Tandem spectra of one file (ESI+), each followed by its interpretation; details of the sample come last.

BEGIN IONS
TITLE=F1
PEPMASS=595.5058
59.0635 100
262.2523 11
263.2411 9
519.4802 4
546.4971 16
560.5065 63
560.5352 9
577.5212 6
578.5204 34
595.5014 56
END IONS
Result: Composition C35H67N2O5+; not identified further. This ion alone may not settle the call. RT = 380 s

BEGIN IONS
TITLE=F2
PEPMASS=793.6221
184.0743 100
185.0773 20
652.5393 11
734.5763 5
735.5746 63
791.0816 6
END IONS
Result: Tentatively the lipid SM 41:5;O2 (C46H85N2O6P, [M+H]+). RT = 388 s.
Assigned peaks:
184.0743: C5H15NO4P+
735.5746: C44H80O6P+

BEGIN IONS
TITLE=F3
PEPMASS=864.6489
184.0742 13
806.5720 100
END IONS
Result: Ion formula probably C50H91NO8P+. RT = 363 s.
Assigned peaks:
184.0742: C5H15NO4P+
806.5720: C46H81NO8P+

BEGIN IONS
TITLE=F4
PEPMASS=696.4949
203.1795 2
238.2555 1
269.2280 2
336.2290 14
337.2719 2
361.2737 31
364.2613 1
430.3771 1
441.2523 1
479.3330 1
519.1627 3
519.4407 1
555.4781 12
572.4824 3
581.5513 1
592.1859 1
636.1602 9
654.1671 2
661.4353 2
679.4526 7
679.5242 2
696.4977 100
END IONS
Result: Tentatively the lipid PE O-34:5 (C39H70NO7P, [M+H]+). RT = 357 s.
Assigned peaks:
203.1795: C15H23+
269.2280: C20H29+
336.2290: C16H35NO4P+
361.2737: C23H37O3+
479.3330: C28H48O4P+
555.4781: C37H63O3+
572.4824: C33H67NO4P+
696.4977: C39H71NO7P+ (precursor)

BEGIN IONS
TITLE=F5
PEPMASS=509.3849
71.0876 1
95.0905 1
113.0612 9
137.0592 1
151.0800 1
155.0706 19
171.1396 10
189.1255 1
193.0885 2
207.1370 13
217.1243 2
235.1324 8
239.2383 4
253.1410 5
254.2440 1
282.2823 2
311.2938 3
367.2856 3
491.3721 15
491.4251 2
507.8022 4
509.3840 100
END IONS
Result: Ion C30H53O6+, likely [M+H]+ of C30H52O6; structure open. RT = 387 s.
Assigned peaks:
137.0592: C8H9O2+
155.0706: C8H11O3+
171.1396: C10H19O2+
207.1370: C13H19O2+
217.1243: C14H17O2+
235.1324: C14H19O3+
239.2383: C16H31O+
311.2938: C20H39O2+
367.2856: C22H39O4+
491.3721: C30H51O5+
509.3840: C30H53O6+ (precursor)

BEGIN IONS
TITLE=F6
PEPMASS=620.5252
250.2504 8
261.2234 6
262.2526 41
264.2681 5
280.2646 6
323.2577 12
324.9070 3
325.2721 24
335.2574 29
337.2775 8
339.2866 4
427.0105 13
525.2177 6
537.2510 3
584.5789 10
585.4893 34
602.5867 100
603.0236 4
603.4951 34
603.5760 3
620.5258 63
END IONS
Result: Ion formula probably C38H70NO5+. RT = 418 s

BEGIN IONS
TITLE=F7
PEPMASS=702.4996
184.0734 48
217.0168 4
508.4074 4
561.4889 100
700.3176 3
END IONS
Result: Ranked ion formulas (unconfirmed): C38H72NO8S+ (score 0.11, explains 61%). RT = 360 s

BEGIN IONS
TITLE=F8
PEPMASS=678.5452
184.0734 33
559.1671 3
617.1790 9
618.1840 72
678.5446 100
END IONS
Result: Ion formula probably C37H77NO7P+. RT = 354 s

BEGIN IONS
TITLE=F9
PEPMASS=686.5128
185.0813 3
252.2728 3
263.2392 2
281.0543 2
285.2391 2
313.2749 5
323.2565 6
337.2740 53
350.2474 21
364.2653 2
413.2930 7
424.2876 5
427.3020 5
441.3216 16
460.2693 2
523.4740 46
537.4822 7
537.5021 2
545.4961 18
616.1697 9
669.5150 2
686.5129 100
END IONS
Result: Ion formula probably C38H73NO7P+. RT = 383 s.
Assigned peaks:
185.0813: C9H13O4+
313.2749: C19H37O3+
323.2565: C20H35O3+
337.2740: C21H37O3+
364.2653: C25H34NO+
523.4740: C33H63O4+
545.4961: C36H65O3+
686.5129: C38H73NO7P+ (precursor)

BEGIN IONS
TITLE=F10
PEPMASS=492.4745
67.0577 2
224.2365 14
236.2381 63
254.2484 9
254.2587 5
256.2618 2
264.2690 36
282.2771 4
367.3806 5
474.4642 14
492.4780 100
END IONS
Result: Tentatively the lipid Cer 32:1;O2 (C32H63NO3, [M+H-H2O]+). RT = 369 s.
Assigned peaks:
224.2365: C15H30N+
236.2381: C16H30N+
254.2484: C16H32NO+
264.2690: C18H34N+
492.4780: C32H62NO2+ (precursor)

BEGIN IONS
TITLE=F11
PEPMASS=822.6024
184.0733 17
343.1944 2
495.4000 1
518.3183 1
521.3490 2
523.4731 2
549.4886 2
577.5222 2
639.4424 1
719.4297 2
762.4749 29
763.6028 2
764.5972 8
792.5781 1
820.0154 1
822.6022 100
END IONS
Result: Composition C47H85NO8P+; not identified further. RT = 394 s

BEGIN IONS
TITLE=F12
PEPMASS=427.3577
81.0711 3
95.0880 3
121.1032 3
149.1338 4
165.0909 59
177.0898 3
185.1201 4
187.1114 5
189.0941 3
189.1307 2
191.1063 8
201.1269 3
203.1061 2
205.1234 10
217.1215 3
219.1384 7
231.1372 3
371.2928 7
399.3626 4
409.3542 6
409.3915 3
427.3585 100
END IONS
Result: Ion formula probably C29H47O2+. RT = 379 s.
Assigned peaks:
81.0711: C6H9+
149.1338: C11H17+
165.0909: C10H13O2+
187.1114: C13H15O+
191.1063: C12H15O2+
201.1269: C14H17O+
203.1061: C13H15O2+
205.1234: C13H17O2+
217.1215: C14H17O2+
219.1384: C14H19O2+
231.1372: C15H19O2+
371.2928: C25H39O2+
399.3626: C28H47O+
427.3585: C29H47O2+ (precursor)
Structure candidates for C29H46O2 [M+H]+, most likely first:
CC(C)=CCCC(C)=CCCC(C)CCCC1(C)CCc2c(C)c(O)c(C)c(C)c2O1: 24%
CC(C)CCCC(C)C1CCC2C3C(=O)C=C4C(C)(C)C(=O)CCC4(C)C3CCC12C: 16%
CC(C)CCCC(C)C1CCC2C3CC=C4C(C)(C)C(=O)CC(=O)C4(C)C3CCC12C: 5%
CC(C)CCCC(C)C1CCC2(C)C3=C(CCC12C)C1(C)CCC(=O)C(C)C1CC3=O: 3%
none of these: 52%

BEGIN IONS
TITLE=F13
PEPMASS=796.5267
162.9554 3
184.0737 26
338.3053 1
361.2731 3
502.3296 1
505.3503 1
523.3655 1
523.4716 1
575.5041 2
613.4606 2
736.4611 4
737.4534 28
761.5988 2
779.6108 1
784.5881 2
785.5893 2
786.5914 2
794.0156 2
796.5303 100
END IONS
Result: Ion formula probably C42H80KNO8P+. RT = 374 s.
Assigned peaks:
162.9554: C2H5KO4P+
338.3053: C21H40NO2+
361.2731: C23H37O3+
575.5041: C37H67O4+
737.4534: C39H71KO8P+
796.5303: C42H80KNO8P+ (precursor)

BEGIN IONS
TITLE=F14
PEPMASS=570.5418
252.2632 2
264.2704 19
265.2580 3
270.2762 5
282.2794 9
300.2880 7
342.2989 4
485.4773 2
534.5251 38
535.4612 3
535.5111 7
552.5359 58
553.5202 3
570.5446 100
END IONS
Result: Reads as inorganic or metal-containing ion. RT = 392 s

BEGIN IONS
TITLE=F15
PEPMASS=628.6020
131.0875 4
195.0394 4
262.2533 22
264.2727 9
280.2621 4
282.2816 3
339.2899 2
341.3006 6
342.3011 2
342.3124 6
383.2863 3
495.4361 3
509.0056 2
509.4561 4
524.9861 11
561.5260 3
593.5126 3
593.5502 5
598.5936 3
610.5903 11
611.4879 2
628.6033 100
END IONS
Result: Neutral losses: H2O to 610.5903, CH2O to 598.5936. RT = 419 s

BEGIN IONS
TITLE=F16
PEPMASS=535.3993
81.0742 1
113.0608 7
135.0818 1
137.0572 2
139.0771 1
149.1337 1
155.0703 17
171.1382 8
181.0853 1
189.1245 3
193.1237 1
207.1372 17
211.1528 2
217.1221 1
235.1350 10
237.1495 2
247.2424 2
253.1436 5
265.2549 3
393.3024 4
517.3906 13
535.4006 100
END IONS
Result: Ion C32H55O6+, likely [M+H]+ of C32H54O6; structure open. RT = 392 s.
Assigned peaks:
113.0608: C6H9O2+
135.0818: C9H11O+
149.1337: C11H17+
155.0703: C8H11O3+
171.1382: C10H19O2+
181.0853: C10H13O3+
193.1237: C12H17O2+
207.1372: C13H19O2+
217.1221: C14H17O2+
235.1350: C14H19O3+
237.1495: C14H21O3+
247.2424: C18H31+
253.1436: C14H21O4+
265.2549: C18H33O+
393.3024: C24H41O4+
517.3906: C32H53O5+
535.4006: C32H55O6+ (precursor)

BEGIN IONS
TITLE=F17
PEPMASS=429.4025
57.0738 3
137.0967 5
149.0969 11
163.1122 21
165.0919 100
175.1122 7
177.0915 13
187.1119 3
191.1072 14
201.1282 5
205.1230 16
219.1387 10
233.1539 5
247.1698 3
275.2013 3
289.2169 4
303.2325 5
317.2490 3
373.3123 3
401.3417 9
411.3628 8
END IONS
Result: Ranked ion formulas (unconfirmed): C25H53N2O3+ (score 0.11, explains 72%). RT = 365 s

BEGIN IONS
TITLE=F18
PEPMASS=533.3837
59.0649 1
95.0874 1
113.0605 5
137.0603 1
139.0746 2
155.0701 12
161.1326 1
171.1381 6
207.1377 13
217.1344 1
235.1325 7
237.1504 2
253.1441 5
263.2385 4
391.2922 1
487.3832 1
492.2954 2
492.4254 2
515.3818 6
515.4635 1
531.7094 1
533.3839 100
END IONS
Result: Ion formula probably C32H53O6+. RT = 359 s.
Assigned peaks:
113.0605: C6H9O2+
137.0603: C8H9O2+
139.0746: C8H11O2+
155.0701: C8H11O3+
161.1326: C12H17+
171.1381: C10H19O2+
207.1377: C13H19O2+
235.1325: C14H19O3+
237.1504: C14H21O3+
253.1441: C14H21O4+
263.2385: C18H31O+
533.3839: C32H53O6+ (precursor)

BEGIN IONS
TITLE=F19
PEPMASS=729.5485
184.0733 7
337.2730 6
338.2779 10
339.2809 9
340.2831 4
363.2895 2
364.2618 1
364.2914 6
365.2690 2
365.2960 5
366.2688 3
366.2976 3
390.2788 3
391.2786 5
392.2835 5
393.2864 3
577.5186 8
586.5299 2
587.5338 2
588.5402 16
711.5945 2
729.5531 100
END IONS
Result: Ion formula probably C40H78N2O7P+. This ion alone may not settle the call. RT = 406 s.
Assigned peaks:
184.0733: C5H15NO4P+
363.2895: C23H39O3+
365.2690: C22H37O4+
729.5531: C40H78N2O7P+ (precursor)

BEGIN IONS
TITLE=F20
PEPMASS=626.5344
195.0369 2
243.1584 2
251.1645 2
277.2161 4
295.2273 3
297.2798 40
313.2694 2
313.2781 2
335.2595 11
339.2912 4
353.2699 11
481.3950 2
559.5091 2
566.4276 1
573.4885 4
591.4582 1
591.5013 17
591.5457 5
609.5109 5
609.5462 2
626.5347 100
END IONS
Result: Ion formula probably C37H72NO6+. Class: Glycerolipids. RT = 377 s.
Assigned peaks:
243.1584: C13H23O4+
251.1645: C15H23O3+
277.2161: C18H29O2+
295.2273: C18H31O3+
297.2798: C19H37O2+
335.2595: C21H35O3+
339.2912: C21H39O3+
353.2699: C21H37O4+
573.4885: C37H65O4+
591.5013: C37H67O5+
609.5109: C37H69O6+
626.5347: C37H72NO6+ (precursor)

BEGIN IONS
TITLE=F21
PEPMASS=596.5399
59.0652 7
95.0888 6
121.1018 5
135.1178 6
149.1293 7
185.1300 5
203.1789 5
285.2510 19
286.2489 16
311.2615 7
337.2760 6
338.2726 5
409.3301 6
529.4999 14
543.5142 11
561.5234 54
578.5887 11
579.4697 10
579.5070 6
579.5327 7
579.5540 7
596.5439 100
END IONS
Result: Ion formula probably C40H70NO2+. RT = 418 s

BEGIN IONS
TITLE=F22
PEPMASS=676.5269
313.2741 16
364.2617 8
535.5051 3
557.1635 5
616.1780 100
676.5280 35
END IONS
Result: Composition C37H75NO7P+; not identified further. Much of the strong signal is not assigned to this ion. RT = 419 s

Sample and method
Organism or sample type: Homo sapiens
Sample metadata: method: QTOF positive mode; material: white subcutaneous adipose tissue
Project: Metabolomics Workbench ST000662 - GNPS - Lipidomics of hormone-sensitive lipase variants
Accession: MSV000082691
